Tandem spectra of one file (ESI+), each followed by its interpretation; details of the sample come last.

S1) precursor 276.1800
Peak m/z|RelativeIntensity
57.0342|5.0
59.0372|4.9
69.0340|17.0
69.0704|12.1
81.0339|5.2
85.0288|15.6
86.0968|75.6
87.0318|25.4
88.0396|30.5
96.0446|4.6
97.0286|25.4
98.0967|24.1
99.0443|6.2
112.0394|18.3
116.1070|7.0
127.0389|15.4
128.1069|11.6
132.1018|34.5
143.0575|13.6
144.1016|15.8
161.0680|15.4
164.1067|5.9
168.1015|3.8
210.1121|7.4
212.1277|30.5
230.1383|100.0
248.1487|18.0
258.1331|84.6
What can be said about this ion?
Reads as inorganic or metal-containing ion. This scan alone may not settle the call. Retention 0.5 min.

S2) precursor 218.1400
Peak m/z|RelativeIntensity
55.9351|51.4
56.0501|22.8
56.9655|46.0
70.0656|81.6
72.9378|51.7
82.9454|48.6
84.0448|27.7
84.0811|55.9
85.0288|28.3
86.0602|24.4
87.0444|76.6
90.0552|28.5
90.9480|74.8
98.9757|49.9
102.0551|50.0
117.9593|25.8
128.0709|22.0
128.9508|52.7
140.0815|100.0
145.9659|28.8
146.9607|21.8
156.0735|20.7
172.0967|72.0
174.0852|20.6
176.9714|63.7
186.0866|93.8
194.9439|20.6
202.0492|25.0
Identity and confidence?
Composition C10H20NO4+; not identified further. This scan alone may not settle the call. Retention 0.5 min.

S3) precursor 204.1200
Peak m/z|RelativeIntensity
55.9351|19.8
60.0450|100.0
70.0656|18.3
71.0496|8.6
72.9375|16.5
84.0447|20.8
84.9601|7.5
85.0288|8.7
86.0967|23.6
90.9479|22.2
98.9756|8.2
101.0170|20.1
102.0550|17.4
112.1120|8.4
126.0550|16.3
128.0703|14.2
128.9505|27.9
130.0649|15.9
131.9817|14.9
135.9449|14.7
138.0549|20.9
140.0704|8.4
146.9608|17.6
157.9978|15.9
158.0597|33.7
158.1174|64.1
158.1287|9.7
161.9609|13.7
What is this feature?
Reads as inorganic or metal-containing ion. This scan alone may not settle the call. Retention 0.5 min.

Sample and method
Mass spectrometer: Q Exactive
Preparation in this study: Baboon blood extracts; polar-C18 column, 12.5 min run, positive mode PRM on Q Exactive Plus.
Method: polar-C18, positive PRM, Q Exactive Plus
Run type: pooled QC
Title: Massive UTEP BB Pos PRM 04192019
MassIVE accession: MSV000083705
